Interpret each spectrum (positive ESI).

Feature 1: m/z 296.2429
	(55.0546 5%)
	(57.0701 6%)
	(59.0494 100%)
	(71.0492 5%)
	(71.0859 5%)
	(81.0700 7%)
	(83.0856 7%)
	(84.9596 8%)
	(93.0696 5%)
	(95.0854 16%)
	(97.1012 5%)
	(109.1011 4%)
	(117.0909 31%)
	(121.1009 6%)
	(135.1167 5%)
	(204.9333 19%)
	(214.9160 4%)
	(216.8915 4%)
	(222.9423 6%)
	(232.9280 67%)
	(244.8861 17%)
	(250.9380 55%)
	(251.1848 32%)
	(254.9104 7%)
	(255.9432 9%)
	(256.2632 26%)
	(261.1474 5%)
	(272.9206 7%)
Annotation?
Likely formula C14H30O5 ([M+NH4]+, ion C14H34NO5+). Much of the strong signal is not assigned to this ion. tR 193 s.

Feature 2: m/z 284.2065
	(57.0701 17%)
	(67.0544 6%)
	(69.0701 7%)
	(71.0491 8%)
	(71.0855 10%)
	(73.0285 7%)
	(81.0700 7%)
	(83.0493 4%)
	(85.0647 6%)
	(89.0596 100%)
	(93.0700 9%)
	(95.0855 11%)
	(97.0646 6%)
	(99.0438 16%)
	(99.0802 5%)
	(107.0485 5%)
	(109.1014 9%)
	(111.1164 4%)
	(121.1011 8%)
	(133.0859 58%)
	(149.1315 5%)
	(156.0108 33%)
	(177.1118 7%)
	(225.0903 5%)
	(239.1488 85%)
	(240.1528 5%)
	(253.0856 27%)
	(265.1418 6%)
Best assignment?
Likely formula C12H26O6 ([M+NH4]+, ion C12H30NO6+). Confidence 0.78. tR 180 s.
Fragment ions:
  239.1488: C10H23O6+ loss of C2H7N
  149.1315: C11H17+ loss of CH13NO6
  133.0859: C6H13O3+ loss of C6H17NO3
  121.1011: C9H13+ loss of C3H17NO6
  111.1164: C8H15+ loss of C4H15NO6
  109.1014: C8H13+ loss of C4H17NO6
  107.0485: C7H7O+ loss of C5H23NO5
  99.0802: C6H11O+ loss of C6H19NO5
  99.0438: C5H7O2+ loss of C7H23NO4
  97.0646: C6H9O+ loss of C6H21NO5
  95.0855: C7H11+ loss of C5H19NO6
  93.0700: C7H9+ loss of C5H21NO6
  89.0596: C4H9O2+ loss of C8H21NO4
  85.0647: C5H9O+ loss of C7H21NO5
  83.0493: C5H7O+
  81.0700: C6H9+
  73.0285: C3H5O2+
  71.0855: C5H11+
  71.0491: C4H7O+
  69.0701: C5H9+
  67.0544: C5H7+
  57.0701: C4H9+

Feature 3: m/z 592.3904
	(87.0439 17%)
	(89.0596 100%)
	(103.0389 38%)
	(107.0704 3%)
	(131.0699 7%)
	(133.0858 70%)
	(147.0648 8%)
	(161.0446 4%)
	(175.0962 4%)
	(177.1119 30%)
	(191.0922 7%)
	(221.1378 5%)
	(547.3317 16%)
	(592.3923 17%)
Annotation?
Likely formula C26H54O13 ([M+NH4]+, ion C26H58NO13+). Likely class: Organooxygen compounds. Confidence 0.75. tR 194 s.
Possible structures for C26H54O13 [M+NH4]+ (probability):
  CCOCCOCCOCCOCCOCCOCCOCCOCCOCCOCCOCCOCCO: 0.43
  OCCOCCOCCOCCOCCOCCCCOCCOCCOCCOCCOCCOCCO: 0.05
  something else: 0.52
Fragment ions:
  592.3923: C26H58NO13+ (precursor)
  547.3317: C24H51O13+ loss of C2H7N
  221.1378: C10H21O5+
  191.0922: C8H15O5+
  177.1119: C8H17O4+
  175.0962: C8H15O4+
  147.0648: C6H11O4+
  133.0858: C6H13O3+
  131.0699: C6H11O3+
  103.0389: C4H7O3+
  89.0596: C4H9O2+
  87.0439: C4H7O2+

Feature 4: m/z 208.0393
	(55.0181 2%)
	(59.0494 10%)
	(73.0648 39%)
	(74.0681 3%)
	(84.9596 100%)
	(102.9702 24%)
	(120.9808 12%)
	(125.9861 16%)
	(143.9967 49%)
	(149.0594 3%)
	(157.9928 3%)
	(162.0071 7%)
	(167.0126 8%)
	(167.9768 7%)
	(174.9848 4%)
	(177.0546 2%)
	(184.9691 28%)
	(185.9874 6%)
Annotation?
Reads as calcium adduct ion (CaC7H10N3O2+). Confidence 0.66. tR 186 s.

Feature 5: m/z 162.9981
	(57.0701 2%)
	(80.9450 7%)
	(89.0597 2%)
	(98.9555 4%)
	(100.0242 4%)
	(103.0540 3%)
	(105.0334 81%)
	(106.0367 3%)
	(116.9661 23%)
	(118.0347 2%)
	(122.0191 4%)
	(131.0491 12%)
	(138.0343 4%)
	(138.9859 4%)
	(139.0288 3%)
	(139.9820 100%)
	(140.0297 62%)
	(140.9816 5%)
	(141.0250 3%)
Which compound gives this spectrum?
Reads as inorganic or metal-containing ion. A better scan would help confirm this. Confidence 0.78. tR 186 s.

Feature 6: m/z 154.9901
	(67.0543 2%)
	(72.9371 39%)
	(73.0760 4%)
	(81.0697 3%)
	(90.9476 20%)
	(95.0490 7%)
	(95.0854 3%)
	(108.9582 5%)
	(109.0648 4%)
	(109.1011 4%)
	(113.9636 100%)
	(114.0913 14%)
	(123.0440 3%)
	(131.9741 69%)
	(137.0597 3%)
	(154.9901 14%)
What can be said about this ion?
Reads as inorganic or metal-containing ion. Confidence 0.80. tR 188 s.

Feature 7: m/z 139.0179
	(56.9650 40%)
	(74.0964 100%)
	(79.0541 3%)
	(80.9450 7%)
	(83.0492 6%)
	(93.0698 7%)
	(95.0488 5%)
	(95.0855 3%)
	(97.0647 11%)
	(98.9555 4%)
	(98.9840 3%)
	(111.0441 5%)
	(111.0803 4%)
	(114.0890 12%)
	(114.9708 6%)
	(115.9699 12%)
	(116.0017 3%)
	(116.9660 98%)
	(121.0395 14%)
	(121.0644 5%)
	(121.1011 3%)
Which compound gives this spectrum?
Unknown. tR 193 s.

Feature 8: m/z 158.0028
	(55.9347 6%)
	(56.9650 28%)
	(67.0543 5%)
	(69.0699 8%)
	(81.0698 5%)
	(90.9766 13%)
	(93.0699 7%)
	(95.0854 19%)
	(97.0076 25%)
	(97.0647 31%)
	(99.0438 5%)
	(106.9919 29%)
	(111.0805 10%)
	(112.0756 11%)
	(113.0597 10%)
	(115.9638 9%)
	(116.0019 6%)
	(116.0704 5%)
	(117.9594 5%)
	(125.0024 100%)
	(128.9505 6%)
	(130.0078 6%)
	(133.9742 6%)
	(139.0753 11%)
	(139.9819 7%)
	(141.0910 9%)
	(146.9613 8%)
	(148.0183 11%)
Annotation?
Unknown. tR 191 s.

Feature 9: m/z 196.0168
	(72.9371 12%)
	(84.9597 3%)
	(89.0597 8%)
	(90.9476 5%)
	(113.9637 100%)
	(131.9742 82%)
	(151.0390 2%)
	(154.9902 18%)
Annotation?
Reads as inorganic or metal-containing ion. Confidence 0.80. tR 178 s.

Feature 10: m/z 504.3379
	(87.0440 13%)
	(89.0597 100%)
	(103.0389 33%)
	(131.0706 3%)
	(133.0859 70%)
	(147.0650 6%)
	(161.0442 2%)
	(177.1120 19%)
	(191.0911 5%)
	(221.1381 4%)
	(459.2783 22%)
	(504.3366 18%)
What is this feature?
Likely formula C22H46O11 ([M+NH4]+, ion C22H50NO11+). Likely class: Organooxygen compounds. Confidence 0.76. tR 181 s.
Possible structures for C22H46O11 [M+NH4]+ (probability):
  CCOCCOCCOCCOCCOCCOCCOCCOCCOCCOCCO: 0.30
  something else: 0.70
Fragment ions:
  504.3366: C22H50NO11+ (precursor)
  459.2783: C20H43O11+ loss of C2H7N
  221.1381: C10H21O5+
  191.0911: C8H15O5+
  177.1120: C8H17O4+
  147.0650: C6H11O4+
  133.0859: C6H13O3+
  103.0389: C4H7O3+
  89.0597: C4H9O2+
  87.0440: C4H7O2+

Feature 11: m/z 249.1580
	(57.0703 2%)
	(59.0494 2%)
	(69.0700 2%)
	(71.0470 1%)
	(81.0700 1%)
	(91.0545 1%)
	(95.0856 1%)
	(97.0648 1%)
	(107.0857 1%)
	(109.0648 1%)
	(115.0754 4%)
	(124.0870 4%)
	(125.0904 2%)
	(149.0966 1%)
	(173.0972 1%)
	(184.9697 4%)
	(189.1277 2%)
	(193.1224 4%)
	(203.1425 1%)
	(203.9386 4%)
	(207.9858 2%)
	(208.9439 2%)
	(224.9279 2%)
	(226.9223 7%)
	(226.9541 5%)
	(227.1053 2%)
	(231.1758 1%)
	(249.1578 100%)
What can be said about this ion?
Ion formula probably C12H22N2NaO2+. Another ion of the same compound would help confirm this. tR 179 s.

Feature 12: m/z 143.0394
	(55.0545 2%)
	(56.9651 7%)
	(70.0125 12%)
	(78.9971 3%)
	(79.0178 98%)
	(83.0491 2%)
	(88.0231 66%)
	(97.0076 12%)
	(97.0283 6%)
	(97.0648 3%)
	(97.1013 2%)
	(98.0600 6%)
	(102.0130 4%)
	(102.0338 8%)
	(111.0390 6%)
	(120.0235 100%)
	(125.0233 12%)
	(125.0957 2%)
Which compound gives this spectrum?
Fragments with one fitting formula: 98.0600 C5H8NO+. tR 184 s.

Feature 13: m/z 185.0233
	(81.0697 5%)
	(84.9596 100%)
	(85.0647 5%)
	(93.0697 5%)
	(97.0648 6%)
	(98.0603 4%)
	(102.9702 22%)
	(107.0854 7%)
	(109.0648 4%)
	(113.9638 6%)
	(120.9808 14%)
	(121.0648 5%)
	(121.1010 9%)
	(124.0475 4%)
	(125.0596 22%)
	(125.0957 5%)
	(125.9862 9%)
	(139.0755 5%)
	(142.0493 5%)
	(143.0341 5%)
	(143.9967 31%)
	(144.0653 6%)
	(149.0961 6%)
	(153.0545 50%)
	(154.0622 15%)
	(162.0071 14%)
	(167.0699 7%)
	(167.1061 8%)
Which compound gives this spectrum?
No confident match or formula. tR 185 s.

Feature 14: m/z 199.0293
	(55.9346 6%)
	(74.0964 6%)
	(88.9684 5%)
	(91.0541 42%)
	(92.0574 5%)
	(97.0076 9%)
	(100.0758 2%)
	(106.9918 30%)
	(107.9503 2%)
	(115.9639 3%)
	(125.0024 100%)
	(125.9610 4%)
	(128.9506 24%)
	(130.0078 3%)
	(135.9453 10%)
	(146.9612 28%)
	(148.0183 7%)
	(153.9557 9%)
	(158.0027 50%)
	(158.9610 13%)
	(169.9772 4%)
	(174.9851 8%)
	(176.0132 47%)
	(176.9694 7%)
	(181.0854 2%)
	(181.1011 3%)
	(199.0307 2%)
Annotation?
Not annotated. tR 189 s.

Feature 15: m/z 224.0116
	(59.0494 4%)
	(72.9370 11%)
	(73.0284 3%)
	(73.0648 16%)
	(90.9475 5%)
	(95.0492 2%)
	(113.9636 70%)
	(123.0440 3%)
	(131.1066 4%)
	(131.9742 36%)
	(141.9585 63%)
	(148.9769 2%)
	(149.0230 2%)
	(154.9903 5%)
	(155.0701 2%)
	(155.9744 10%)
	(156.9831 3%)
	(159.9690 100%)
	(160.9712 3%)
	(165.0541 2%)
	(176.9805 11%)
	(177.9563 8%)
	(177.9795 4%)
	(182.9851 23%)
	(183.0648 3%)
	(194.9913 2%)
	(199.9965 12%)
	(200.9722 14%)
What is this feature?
Reads as inorganic or metal-containing ion. Confidence 0.80. tR 186 s.

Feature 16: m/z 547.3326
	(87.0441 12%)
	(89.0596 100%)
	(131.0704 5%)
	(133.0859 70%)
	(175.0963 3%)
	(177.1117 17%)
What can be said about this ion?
Likely dodecaethylene glycol, OCCOCCOCCOCCOCCOCCOCCOCCOCCOCCOCCOCCO (C24H50O13, [M+H]+). Likely class: Organooxygen compounds. Confidence 0.84. tR 195 s.
Possible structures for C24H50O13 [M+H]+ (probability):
  dodecaethylene glycol, OCCOCCOCCOCCOCCOCCOCCOCCOCCOCCOCCOCCO: 0.84
  something else: 0.16
Fragment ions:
  177.1117: C8H17O4+ from *CCOCCOCCOCCO
  133.0859: C6H13O3+ from *CCOCCOCCO
  131.0704: C6H11O3+
  89.0596: C4H9O2+ from *CCOCCO
  87.0441: C4H7O2+

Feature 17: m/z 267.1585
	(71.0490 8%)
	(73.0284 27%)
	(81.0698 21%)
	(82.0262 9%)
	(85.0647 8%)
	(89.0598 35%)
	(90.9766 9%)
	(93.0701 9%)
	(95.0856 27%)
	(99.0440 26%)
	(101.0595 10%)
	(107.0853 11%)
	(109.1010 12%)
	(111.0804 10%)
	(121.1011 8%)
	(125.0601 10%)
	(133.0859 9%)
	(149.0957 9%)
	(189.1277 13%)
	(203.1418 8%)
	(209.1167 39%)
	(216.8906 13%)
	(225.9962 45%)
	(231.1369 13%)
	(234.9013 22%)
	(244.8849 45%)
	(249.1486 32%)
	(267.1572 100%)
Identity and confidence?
Precursor loses H2O to 249.1486, 2 H2O to 231.1369, CH2O2 + H2O to 203.1418, C6H10O4 to 121.1011. Fragments with one fitting formula: 149.0957 C10H13O+, 133.0859 C6H13O3+, 125.0601 C7H9O2+, 121.1011 C9H13+, 111.0804 C7H11O+, 109.1010 C8H13+, 107.0853 C8H11+, 101.0595 C5H9O2+, 99.0440 C5H7O2+, 95.0856 C7H11+, 93.0701 C7H9+, 89.0598 C4H9O2+, 85.0647 C5H9O+, 81.0698 C6H9+, 73.0284 C3H5O2+, 71.0490 C4H7O+. tR 185 s.

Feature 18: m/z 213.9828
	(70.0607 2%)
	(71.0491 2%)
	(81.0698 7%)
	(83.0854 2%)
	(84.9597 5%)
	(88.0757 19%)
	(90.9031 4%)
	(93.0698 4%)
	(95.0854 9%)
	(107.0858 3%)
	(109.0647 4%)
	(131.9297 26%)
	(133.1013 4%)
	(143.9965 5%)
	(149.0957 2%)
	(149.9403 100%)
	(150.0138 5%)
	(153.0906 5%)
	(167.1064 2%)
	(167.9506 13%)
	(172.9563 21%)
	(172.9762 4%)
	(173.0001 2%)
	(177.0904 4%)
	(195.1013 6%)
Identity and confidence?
Unassigned. tR 192 s.

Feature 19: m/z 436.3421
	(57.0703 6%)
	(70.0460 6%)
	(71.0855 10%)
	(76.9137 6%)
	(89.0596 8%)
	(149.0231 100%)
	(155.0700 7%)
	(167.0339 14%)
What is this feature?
Likely formula C26H42O4 ([M+NH4]+, ion C26H46NO4+). Likely class: Benzene and substituted derivatives. Confidence 0.92. tR 192 s.
Possible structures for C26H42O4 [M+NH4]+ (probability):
  Dinonyl phthalate, CCCCCCCCCOC(=O)c1ccccc1C(=O)OCCCCCCCCC: 0.11
  Octyl decyl phthalate, CCCCCCCCCCOC(=O)c1ccccc1C(=O)OCCCCCCCC: 0.05
  1-O-heptyl 2-O-undecyl benzene-1,2-dicarboxylate, CCCCCCCCCCCOC(=O)c1ccccc1C(=O)OCCCCCCC: 0.04
  bis(2-ethylheptyl) benzene-1,2-dicarboxylate, CCCCCC(CC)COC(=O)c1ccccc1C(=O)OCC(CC)CCCCC: 0.03
  something else: 0.77
Fragment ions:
  167.0339: C8H7O4+
  155.0700: C8H11O3+
  149.0231: C8H5O3+
  71.0855: C5H11+
  57.0703: C4H9+

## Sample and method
Acquired on: Q Exactive
Study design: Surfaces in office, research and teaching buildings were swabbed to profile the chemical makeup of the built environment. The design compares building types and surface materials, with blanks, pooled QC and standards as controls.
Method: C18 positive ESI Q Exactive Plus
Run type: blank
Study: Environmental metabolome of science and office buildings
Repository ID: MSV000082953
